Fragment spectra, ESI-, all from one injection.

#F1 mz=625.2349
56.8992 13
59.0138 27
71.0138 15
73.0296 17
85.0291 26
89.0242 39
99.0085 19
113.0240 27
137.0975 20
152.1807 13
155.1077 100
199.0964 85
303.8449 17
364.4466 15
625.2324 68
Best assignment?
Tentative formulas, best first: C27H37N4O13- (score 0.25, explains 73%). Low-mass fragments fit 155.1077 C9H15O2-, 113.0240 C5H5O3-, 99.0085 C4H3O3-, 89.0242 C3H5O3-, 85.0291 C4H5O2-, 73.0296 C3H5O2-, 71.0138 C3H3O2-, 59.0138 C2H3O2-.

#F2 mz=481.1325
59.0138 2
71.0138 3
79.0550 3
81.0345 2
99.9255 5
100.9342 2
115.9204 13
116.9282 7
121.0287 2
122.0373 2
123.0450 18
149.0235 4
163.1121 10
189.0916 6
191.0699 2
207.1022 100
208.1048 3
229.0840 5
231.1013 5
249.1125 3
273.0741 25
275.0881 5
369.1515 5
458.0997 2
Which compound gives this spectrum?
Ion formula probably C20H26NaO12-. This ion alone may not settle the call. Estimated probability 0.70.
Fragment ions: 123.0450 C7H7O2-; 163.1121 C11H15O-; 189.0916 C12H13O2-; 207.1022 C12H15O3-; 229.0840 C12H14NaO3-; 231.1013 C14H15O3-; 273.0741 C13H14NaO5-

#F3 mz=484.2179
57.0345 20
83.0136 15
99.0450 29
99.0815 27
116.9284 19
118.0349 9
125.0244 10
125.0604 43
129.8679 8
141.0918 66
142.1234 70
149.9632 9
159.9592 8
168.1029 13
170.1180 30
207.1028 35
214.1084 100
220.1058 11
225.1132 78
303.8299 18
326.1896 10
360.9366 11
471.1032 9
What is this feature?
Tentative formulas, best first: C23H34NO10- (score 0.87, explains 76%). The first would be C23H35NO10 as [M-H]-. Assuming C23H34NO10-: fragments: 225.1132 C12H17O4-, 214.1084 C10H16NO4-, 207.1028 C12H15O3-, 170.1180 C9H16NO2-, 168.1029 C9H14NO2-, 142.1234 C8H16NO-, 141.0918 C8H13O2-, 125.0604 C7H9O2-, 125.0244 C6H5O3-, 99.0815 C6H11O-, 99.0450 C5H7O2-, 83.0136 C4H3O2-, 57.0345 C3H5O-.

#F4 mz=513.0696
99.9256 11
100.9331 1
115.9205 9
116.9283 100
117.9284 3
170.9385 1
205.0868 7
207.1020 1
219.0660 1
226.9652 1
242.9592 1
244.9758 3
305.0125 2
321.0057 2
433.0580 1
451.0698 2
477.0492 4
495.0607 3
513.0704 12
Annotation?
Reads as inorganic or metal-containing ion. Estimated probability 0.80.

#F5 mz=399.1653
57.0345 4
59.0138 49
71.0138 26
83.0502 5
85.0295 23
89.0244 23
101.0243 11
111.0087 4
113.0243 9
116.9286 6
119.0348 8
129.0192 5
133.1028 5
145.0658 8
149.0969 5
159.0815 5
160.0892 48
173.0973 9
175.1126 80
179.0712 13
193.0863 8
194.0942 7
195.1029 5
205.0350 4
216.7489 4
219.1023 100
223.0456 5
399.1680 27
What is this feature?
[M-H]- of C19H28O9; a weak lead is Hexose +, CC1=CC(=O)CC(C)(C)C1(O)C=CC(=O)COC1OC(CO)C(O)C(O)C1O or something close to it. Estimated probability 0.50.
Fragment ions: 57.0345 C3H5O-; 59.0138 C2H3O2-; 71.0138 C3H3O2-; 83.0502 C5H7O-; 85.0295 C4H5O2-; 89.0244 C3H5O3-; 101.0243 C4H5O3-; 111.0087 C5H3O3-; 113.0243 C5H5O3-; 119.0348 C4H7O4-; 129.0192 C5H5O4-; 133.1028 C10H13-; 145.0658 C10H9O-; 149.0969 C10H13O-; 159.0815 C11H11O-; 160.0892 C11H12O-•; 173.0973 C12H13O-; 175.1126 C12H15O-; 179.0712 C10H11O3-; 193.0863 C11H13O3-; 195.1029 C11H15O3-; 219.1023 C13H15O3-; 223.0456 C7H11O8-; 399.1680 C19H27O9- (precursor)
Chance of each structure for C19H28O9 [M-H]-: Hexose +, CC1=CC(=O)CC(C)(C)C1(O)C=CC(=O)COC1OC(CO)C(O)C(O)C1O, p=10%; other, p=90%

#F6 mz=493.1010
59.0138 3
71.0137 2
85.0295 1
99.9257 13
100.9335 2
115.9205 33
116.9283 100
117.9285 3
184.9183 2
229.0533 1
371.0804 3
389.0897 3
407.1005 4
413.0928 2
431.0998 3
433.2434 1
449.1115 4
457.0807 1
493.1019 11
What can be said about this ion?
Reads as inorganic or metal-containing ion. Estimated probability 0.80.

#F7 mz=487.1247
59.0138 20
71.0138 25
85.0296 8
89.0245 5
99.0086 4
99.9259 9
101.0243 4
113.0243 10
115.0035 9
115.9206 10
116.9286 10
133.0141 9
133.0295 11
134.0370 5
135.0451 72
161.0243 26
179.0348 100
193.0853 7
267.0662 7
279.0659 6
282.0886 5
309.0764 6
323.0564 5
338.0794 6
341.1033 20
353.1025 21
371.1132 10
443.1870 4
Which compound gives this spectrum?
Tentative formulas, best first: C24H23O11- (score 0.46, explains 85%); C25H19N4O7- (score 0.10, explains 88%). Low-mass fragments fit 115.0035 C4H3O4-, 113.0243 C5H5O3-, 85.0296 C4H5O2-, 71.0138 C3H3O2-, 59.0138 C2H3O2-.

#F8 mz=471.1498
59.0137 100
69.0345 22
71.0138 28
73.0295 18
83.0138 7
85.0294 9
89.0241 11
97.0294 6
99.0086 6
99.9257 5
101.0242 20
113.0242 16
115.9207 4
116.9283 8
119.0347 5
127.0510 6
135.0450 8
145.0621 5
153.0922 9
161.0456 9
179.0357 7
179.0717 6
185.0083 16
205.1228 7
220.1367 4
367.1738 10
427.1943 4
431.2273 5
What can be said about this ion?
C21H27O12-; most likely C21H28O12 as [M-H]-. No structure assigned. Estimated probability 0.72.
Fragment ions: 59.0137 C2H3O2-; 69.0345 C4H5O-; 71.0138 C3H3O2-; 73.0295 C3H5O2-; 83.0138 C4H3O2-; 85.0294 C4H5O2-; 89.0241 C3H5O3-; 97.0294 C5H5O2-; 99.0086 C4H3O3-; 101.0242 C4H5O3-; 113.0242 C5H5O3-; 119.0347 C4H7O4-; 135.0450 C8H7O2-; 153.0922 C9H13O2-; 161.0456 C6H9O5-; 179.0717 C10H11O3-; 185.0083 C7H5O6-; 205.1228 C13H17O2-

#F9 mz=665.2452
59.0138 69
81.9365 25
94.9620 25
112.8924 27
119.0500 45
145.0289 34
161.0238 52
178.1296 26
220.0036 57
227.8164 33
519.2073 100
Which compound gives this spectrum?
Tentative formulas, best first: C33H37N4O11- (score 0.11, explains 64%). Low-mass fragments fit 59.0138 C2H3O2-.

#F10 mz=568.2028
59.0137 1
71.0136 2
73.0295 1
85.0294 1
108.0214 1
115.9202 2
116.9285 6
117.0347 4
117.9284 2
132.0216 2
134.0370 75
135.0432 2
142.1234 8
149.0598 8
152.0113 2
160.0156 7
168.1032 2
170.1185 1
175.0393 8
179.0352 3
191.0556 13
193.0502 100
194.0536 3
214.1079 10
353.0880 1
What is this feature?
Ion formula probably C26H34NO13-. Estimated probability 0.70.
Fragment ions: 117.0347 C8H5O-; 134.0370 C8H6O2-•; 142.1234 C8H16NO-; 149.0598 C9H9O2-; 175.0393 C10H7O3-; 191.0556 C7H11O6-; 193.0502 C10H9O4-; 214.1079 C10H16NO4-

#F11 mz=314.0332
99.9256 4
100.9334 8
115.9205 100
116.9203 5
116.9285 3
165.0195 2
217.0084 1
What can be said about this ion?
Ion formula probably C15H9ClN3O3-. Much of the strong signal is not assigned to this ion.

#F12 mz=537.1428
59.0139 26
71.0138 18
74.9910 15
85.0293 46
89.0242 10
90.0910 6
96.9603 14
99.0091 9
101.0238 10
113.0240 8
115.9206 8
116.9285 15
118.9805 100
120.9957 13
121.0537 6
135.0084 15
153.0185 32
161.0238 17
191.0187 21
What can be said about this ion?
Low-mass fragments fit 113.0240 C5H5O3-, 101.0238 C4H5O3-, 89.0242 C3H5O3-, 85.0293 C4H5O2-, 71.0138 C3H3O2-, 59.0139 C2H3O2-.

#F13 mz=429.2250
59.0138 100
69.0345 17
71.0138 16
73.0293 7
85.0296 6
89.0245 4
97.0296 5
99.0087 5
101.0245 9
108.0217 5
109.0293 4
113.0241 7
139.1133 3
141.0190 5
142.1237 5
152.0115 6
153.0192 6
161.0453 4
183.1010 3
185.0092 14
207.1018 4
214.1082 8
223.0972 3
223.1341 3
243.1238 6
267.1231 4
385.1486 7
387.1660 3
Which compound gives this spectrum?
Low-mass fragments fit 141.0190 C6H5O4-, 113.0241 C5H5O3-, 101.0245 C4H5O3-, 85.0296 C4H5O2-, 73.0293 C3H5O2-, 71.0138 C3H3O2-, 69.0345 C4H5O-, 59.0138 C2H3O2-.

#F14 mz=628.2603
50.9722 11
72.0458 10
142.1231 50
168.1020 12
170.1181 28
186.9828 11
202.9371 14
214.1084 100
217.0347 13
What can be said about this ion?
Low-mass fragments fit 170.1181 C9H16NO2-, 142.1231 C8H16NO-, 72.0458 C3H6NO-.

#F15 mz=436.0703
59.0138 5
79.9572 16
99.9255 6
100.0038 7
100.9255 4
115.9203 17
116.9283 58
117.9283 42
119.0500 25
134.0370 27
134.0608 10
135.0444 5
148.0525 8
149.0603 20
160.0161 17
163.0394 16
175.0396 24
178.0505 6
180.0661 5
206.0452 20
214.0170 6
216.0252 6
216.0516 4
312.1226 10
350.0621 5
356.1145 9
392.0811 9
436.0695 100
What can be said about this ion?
C19H18NO9S-; most likely C19H19NO9S as [M-H]-. No structure assigned. Class: Carboxylic acids and derivatives. Estimated probability 0.94.
Fragment ions: 59.0138 C2H3O2-; 100.0038 C3H2NO3-; 119.0500 C8H7O-; 134.0370 C8H6O2-•; 134.0608 C8H8NO-; 135.0444 C8H7O2-; 148.0525 C9H8O2-•; 149.0603 C9H9O2-; 163.0394 C9H7O3-; 175.0396 C10H7O3-; 178.0505 C9H8NO3-; 180.0661 C9H10NO3-; 206.0452 C10H8NO4-; 214.0170 C8H8NO4S-; 216.0252 C12H8O2S-•; 216.0516 C8H10NO6-; 312.1226 C18H18NO4-; 392.0811 C18H18NO7S- (CO2 lost); 436.0695 C19H18NO9S- (precursor)
Chance of each structure for C19H19NO9S [M-H]-: COc1cc(C=CC(=O)NC(Cc2ccc(OS(=O)(=O)O)cc2)C(=O)O)ccc1O (in silico), p=13%; COc1cc(C=CC(=O)NC(Cc2ccc(O)cc2)C(=O)O)ccc1OS(=O)(=O)O (in silico), p=4%; other, p=83%

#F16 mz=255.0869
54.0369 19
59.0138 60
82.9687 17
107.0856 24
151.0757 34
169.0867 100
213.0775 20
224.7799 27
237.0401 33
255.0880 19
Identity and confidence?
C12H15O6-; most likely C12H16O6 as [M-H]-. No structure assigned. Estimated probability 0.87.
Fragment ions: 59.0138 C2H3O2-; 107.0856 C8H11-; 151.0757 C9H11O2-; 169.0867 C9H13O3- (C3H2O3 lost); 255.0880 C12H15O6- (precursor)

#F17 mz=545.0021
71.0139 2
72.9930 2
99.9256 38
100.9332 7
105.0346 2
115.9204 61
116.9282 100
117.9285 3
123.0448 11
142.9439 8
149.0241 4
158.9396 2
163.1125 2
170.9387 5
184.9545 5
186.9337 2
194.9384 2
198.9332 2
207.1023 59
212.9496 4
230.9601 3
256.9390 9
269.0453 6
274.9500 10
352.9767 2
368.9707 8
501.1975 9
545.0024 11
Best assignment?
Reads as inorganic or metal-containing ion. Estimated probability 0.65.

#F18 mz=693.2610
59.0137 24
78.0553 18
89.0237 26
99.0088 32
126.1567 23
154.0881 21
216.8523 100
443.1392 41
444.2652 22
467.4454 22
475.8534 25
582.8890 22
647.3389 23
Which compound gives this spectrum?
Low-mass fragments fit 99.0088 C4H3O3-, 59.0137 C2H3O2-.

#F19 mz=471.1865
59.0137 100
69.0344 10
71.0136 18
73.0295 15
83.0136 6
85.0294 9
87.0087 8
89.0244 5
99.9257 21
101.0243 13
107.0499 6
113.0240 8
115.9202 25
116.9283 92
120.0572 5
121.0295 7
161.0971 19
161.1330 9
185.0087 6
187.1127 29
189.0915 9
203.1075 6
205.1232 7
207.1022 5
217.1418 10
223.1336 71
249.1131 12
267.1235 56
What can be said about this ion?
C22H31O11-; most likely C22H32O11 as [M-H]-. No structure assigned. Estimated probability 0.87.
Fragment ions: 59.0137 C2H3O2-; 69.0344 C4H5O-; 71.0136 C3H3O2-; 73.0295 C3H5O2-; 83.0136 C4H3O2-; 85.0294 C4H5O2-; 87.0087 C3H3O3-; 89.0244 C3H5O3-; 101.0243 C4H5O3-; 107.0499 C7H7O-; 113.0240 C5H5O3-; 121.0295 C7H5O2-; 161.0971 C11H13O-; 161.1330 C12H17-; 185.0087 C7H5O6-; 187.1127 C13H15O-; 189.0915 C12H13O2-; 203.1075 C13H15O2-; 205.1232 C13H17O2-; 207.1022 C12H15O3-; 223.1336 C13H19O3-; 249.1131 C14H17O4-; 267.1235 C14H19O5-
